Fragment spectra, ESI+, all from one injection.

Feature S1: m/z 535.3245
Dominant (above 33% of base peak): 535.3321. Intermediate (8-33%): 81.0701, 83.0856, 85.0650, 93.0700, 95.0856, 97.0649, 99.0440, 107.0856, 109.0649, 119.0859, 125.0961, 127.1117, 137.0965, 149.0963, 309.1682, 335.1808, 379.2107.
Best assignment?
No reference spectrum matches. No confident formula. Low-mass fragments fit 149.0963 C10H13O+, 137.0965 C9H13O+, 127.1117 C8H15O+, 119.0859 C9H11+, 109.0649 C7H9O+, 107.0856 C8H11+, 99.0440 C5H7O2+, 97.0649 C6H9O+, 95.0856 C7H11+, 93.0700 C7H9+, 85.0650 C5H9O+, 83.0856 C6H11+, 81.0701 C6H9+. Eluted at 4.6 min.

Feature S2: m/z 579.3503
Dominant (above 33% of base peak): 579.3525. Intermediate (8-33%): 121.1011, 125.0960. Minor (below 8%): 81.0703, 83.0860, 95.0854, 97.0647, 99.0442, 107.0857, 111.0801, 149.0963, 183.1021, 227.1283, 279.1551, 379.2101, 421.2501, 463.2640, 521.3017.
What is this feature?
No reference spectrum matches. No confident formula. Low-mass fragments fit 149.0963 C10H13O+, 107.0857 C8H11+, 99.0442 C5H7O2+, 97.0647 C6H9O+, 95.0854 C7H11+, 83.0860 C6H11+, 81.0703 C6H9+. Eluted at 4.6 min.

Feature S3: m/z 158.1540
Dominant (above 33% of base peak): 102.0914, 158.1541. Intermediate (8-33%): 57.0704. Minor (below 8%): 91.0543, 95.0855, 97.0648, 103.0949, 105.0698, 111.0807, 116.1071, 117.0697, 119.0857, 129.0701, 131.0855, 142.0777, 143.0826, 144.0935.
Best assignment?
Ion formula probably C9H20NO+. The call may need more than this one scan. Confidence 0.84. Eluted at 4.6 min.
Fragment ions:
158.1541: C9H20NO+ (precursor)
102.0914: C5H12NO+
57.0704: C4H9+

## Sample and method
Sample origin: Homo sapiens
Instrument: Q Exactive
Sample: method: C18 reverse phase, positive mode, Q Exactive; material: stool; time: visit 2; treatment: sleep restriction/sleep loss; extract: ethanol-water (9:1)
Title: ONR Primary - Stool
Keywords: metabolomics, GNPS, Humans, Sleep
